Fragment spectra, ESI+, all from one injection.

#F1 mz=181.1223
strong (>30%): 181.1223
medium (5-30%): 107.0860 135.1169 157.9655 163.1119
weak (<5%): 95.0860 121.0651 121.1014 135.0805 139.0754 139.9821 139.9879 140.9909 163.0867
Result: Ion C11H17O2+, likely [M+H]+ of C11H16O2; structure open. Estimated probability 0.75. tR 2.3 min.
Fragment ions: 95.0860: C7H11+; 107.0860: C8H11+; 121.0651: C8H9O+; 121.1014: C9H13+; 135.0805: C9H11O+; 135.1169: C10H15+; 139.0754: C8H11O2+; 163.1119: C11H15O+; 181.1223: precursor

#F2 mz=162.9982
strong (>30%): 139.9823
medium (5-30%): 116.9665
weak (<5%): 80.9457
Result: Reads as inorganic or metal-containing ion. Estimated probability 0.80. tR 2.3 min.

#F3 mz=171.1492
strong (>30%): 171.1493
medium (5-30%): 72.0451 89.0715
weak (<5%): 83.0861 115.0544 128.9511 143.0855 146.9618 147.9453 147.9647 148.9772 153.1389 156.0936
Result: Tentatively 3-Cyclohexyl-1,1-dimethylurea, CN(C)C(=O)NC1CCCCC1 (C9H18N2O, [M+H]+). Estimated probability 0.56. tR 2.3 min.
Fragment ions: 72.0451: C3H6NO+; 83.0861: C6H11+; 89.0715: C3H9N2O+; 153.1389: C9H17N2+; 171.1493: precursor
Structure candidates for C9H18N2O [M+H]+, most likely first: 3-Cyclohexyl-1,1-dimethylurea, CN(C)C(=O)NC1CCCCC1 0.56; other 0.44

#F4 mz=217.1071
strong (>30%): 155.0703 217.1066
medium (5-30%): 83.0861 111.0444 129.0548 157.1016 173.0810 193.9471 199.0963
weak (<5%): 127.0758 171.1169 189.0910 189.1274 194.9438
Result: Ion C10H17O5+, likely [M+H]+ of C10H16O5; structure open. Estimated probability 0.82. tR 2.4 min.
Fragment ions: 83.0861: C6H11+; 111.0444: C6H7O2+; 127.0758: C7H11O2+; 129.0548: C6H9O3+; 155.0703: C8H11O3+; 173.0810: C8H13O4+; 199.0963: C10H15O4+; 217.1066: precursor
Structure candidates, most likely first: Lactone G (AA-DEG), O=C1CCCCC(=O)OCCOCCO1 as [M+H]+ 0.30; bis(2-hydroxyethyl) hexanedioate, O=C(CCCCC(=O)OCCO)OCCO as [M+H-H2O]+ 0.20; other 0.50

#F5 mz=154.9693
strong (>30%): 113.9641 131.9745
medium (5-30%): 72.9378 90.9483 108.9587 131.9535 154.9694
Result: Reads as inorganic or metal-containing ion. Estimated probability 0.80. tR 2.2 min.

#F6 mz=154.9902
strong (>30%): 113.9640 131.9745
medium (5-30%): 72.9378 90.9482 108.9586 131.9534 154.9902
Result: Reads as inorganic or metal-containing ion. Estimated probability 0.80. tR 2.3 min.

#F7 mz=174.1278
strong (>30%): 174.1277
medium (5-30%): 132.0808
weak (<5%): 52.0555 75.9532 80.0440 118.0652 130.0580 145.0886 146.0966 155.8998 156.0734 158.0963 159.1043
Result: Tentatively 2,2,4-Trimethyl-1,2-dihydroquinoline, CC1=CC(C)(C)Nc2ccccc21 or a related isomer (C12H15N, [M+H]+). Likely class: Quinolines and derivatives. Estimated probability 0.60. tR 2.4 min.
Fragment ions: 118.0652: C8H8N+; 132.0808: C9H10N+; 145.0886: C10H11N+•; 146.0966: C10H12N+; 158.0963: C11H12N+; 159.1043: C11H13N+•; 174.1277: precursor
Structure candidates for C12H15N [M+H]+, most likely first: 2,2,4-Trimethyl-1,2-dihydroquinoline, CC1=CC(C)(C)Nc2ccccc21 0.39; other 0.61

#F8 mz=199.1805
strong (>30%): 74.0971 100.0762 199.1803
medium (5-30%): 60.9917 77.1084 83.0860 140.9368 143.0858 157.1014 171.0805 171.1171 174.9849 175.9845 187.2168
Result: Ion C11H23N2O+, likely [M+H]+ of C11H22N2O; structure open. Estimated probability 0.82. tR 2.3 min.
Fragment ions: 74.0971: C4H12N+; 83.0860: C6H11+; 100.0762: C5H10NO+; 199.1803: precursor
Structure candidates for C11H22N2O [M+H]+, most likely first: 3-cyclohexyl-1,1-diethylurea, CCN(CC)C(=O)NC1CCCCC1 0.10; other 0.90

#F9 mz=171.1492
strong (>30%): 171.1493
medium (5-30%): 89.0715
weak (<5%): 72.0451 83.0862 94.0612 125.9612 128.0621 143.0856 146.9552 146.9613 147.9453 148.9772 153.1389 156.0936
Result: Tentatively 3-Cyclohexyl-1,1-dimethylurea, CN(C)C(=O)NC1CCCCC1 (C9H18N2O, [M+H]+). Estimated probability 0.56. tR 2.2 min.
Fragment ions: 72.0451: C3H6NO+; 83.0862: C6H11+; 89.0715: C3H9N2O+; 153.1389: C9H17N2+; 171.1493: precursor
Structure candidates for C9H18N2O [M+H]+, most likely first: 3-Cyclohexyl-1,1-dimethylurea, CN(C)C(=O)NC1CCCCC1 0.56; other 0.44

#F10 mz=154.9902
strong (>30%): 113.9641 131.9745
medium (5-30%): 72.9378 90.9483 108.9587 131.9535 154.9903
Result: Reads as inorganic or metal-containing ion. Estimated probability 0.80. tR 2.2 min.

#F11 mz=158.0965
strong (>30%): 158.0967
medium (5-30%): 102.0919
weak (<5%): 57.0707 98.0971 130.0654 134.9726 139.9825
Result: Losses from the precursor: C2H4 to 130.0654. By mass alone: 130.0654 C9H8N+. tR 2.2 min.

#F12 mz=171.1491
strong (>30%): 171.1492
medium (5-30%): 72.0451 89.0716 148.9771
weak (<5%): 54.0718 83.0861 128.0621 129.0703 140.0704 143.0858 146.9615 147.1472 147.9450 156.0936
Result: Tentatively 3-Cyclohexyl-1,1-dimethylurea, CN(C)C(=O)NC1CCCCC1 (C9H18N2O, [M+H]+). Estimated probability 0.56. tR 2.5 min.
Fragment ions: 72.0451: C3H6NO+; 83.0861: C6H11+; 89.0716: C3H9N2O+; 171.1492: precursor
Structure candidates for C9H18N2O [M+H]+, most likely first: 3-Cyclohexyl-1,1-dimethylurea, CN(C)C(=O)NC1CCCCC1 0.56; other 0.44

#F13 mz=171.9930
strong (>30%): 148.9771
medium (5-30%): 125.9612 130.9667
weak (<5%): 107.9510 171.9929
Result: Reads as inorganic or metal-containing ion. Estimated probability 0.80. tR 2.1 min.

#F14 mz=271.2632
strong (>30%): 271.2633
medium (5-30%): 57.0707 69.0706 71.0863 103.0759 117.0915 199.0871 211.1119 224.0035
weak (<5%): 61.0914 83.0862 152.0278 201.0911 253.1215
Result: Ion C17H35O2+, likely [M+H]+ of C17H34O2; structure open. Estimated probability 0.86. tR 2.2 min.
Fragment ions: 57.0707: C4H9+; 69.0706: C5H9+; 71.0863: C5H11+; 83.0862: C6H11+; 103.0759: C5H11O2+; 117.0915: C6H13O2+; 271.2633: precursor
Structure candidates for C17H34O2 [M+H]+, most likely first: Methyl hexadecanoate, CCCCCCCCCCCCCCCC(=O)OC 0.10; other 0.90

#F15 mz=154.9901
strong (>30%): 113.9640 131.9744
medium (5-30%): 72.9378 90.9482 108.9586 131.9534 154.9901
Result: Reads as inorganic or metal-containing ion. Estimated probability 0.80. tR 2.5 min.

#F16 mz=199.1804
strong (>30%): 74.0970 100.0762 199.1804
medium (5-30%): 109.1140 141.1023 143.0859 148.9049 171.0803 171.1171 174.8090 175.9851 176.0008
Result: By mass alone: 141.1023 C7H13N2O+, 100.0762 C5H10NO+, 74.0970 C4H12N+. Ranked ion formulas (unconfirmed): C11H23N2O+, score 0.48. tR 2.4 min.

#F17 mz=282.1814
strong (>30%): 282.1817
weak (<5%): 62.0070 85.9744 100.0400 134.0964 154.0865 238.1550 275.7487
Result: Ion formula probably C14H24N3O3+. A better scan would help confirm this. Estimated probability 0.71. tR 2.2 min.
Fragment ions: 100.0400: C4H6NO2+; 134.0964: C9H12N+; 154.0865: C8H12NO2+; 238.1550: C12H20N3O2+; 282.1817: precursor

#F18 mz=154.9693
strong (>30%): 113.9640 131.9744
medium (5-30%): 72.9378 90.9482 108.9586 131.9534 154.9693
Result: Reads as inorganic or metal-containing ion. Estimated probability 0.80. tR 2.4 min.

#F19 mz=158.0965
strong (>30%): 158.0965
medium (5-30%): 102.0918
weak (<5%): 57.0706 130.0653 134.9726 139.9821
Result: By mass alone: 130.0653 C9H8N+. tR 2.3 min.

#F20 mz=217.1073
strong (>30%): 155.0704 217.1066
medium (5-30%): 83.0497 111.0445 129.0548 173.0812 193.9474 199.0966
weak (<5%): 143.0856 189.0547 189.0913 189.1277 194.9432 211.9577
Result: Ion formula probably C10H17O5+. The call may need more than this one scan. Estimated probability 0.76. tR 2.3 min.
Fragment ions: 83.0497: C5H7O+; 111.0445: C6H7O2+; 129.0548: C6H9O3+; 155.0704: C8H11O3+; 173.0812: C8H13O4+; 199.0966: C10H15O4+; 217.1066: precursor
Structure candidates, most likely first: Lactone G (AA-DEG), O=C1CCCCC(=O)OCCOCCO1 as [M+H]+ 0.24; bis(2-hydroxyethyl) hexanedioate, O=C(CCCCC(=O)OCCO)OCCO as [M+H-H2O]+ 0.14; other 0.62

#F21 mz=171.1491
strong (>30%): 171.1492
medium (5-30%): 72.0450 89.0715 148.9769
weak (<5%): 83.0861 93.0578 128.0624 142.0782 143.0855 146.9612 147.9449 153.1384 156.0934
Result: Tentatively 3-Cyclohexyl-1,1-dimethylurea, CN(C)C(=O)NC1CCCCC1 (C9H18N2O, [M+H]+). Estimated probability 0.56. tR 2.4 min.
Fragment ions: 72.0450: C3H6NO+; 83.0861: C6H11+; 89.0715: C3H9N2O+; 153.1384: C9H17N2+; 171.1492: precursor
Structure candidates for C9H18N2O [M+H]+, most likely first: 3-Cyclohexyl-1,1-dimethylurea, CN(C)C(=O)NC1CCCCC1 0.56; other 0.44

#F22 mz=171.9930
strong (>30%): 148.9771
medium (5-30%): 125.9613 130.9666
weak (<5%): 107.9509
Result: Reads as inorganic or metal-containing ion. Estimated probability 0.80. tR 2.3 min.

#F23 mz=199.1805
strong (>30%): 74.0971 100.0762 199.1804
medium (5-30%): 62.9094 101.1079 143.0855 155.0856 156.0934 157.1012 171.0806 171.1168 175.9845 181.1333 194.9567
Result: Ion C11H23N2O+, likely [M+H]+ of C11H22N2O; structure open. Estimated probability 0.82. tR 2.2 min.
Fragment ions: 74.0971: C4H12N+; 100.0762: C5H10NO+; 101.1079: C5H13N2+; 199.1804: precursor
Structure candidates for C11H22N2O [M+H]+, most likely first: 3-cyclohexyl-1,1-diethylurea, CCN(CC)C(=O)NC1CCCCC1 0.10; other 0.90

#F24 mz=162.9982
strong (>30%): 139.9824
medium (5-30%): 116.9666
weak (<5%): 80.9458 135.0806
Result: Reads as inorganic or metal-containing ion. Estimated probability 0.80. tR 2.2 min.

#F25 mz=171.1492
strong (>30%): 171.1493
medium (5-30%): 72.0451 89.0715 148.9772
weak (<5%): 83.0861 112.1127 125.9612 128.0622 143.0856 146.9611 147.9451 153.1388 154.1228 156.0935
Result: Tentatively 3-Cyclohexyl-1,1-dimethylurea, CN(C)C(=O)NC1CCCCC1 (C9H18N2O, [M+H]+). Estimated probability 0.55. tR 2.1 min.
Fragment ions: 72.0451: C3H6NO+; 83.0861: C6H11+; 89.0715: C3H9N2O+; 112.1127: C7H14N+; 153.1388: C9H17N2+; 154.1228: C9H16NO+; 171.1493: precursor
Structure candidates for C9H18N2O [M+H]+, most likely first: 3-Cyclohexyl-1,1-dimethylurea, CN(C)C(=O)NC1CCCCC1 0.55; other 0.45

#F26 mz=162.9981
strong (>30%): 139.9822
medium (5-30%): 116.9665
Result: Reads as inorganic or metal-containing ion. Estimated probability 0.80. tR 2.4 min.

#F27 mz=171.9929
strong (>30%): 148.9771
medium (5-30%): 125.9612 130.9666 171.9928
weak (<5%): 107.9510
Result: Reads as inorganic or metal-containing ion. Estimated probability 0.80. tR 2.5 min.

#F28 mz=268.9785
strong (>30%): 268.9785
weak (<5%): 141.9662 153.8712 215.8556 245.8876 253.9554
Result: Reads as inorganic or metal-containing ion. Estimated probability 0.65. tR 2.2 min.

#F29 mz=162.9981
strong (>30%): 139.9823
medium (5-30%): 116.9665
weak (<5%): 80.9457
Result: Reads as inorganic or metal-containing ion. Estimated probability 0.80. tR 2.5 min.

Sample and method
Listed for the study as a whole: Synechococcus, environmental samples
MS platform: Orbitrap QExactive HF
Study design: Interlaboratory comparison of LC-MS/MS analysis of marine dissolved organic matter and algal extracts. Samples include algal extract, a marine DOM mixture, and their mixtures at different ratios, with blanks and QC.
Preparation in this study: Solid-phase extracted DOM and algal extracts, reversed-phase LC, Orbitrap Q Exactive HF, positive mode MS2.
Material: algal extract
Dataset: DOM Interlab-LCMS 2021 - lab15
Accession: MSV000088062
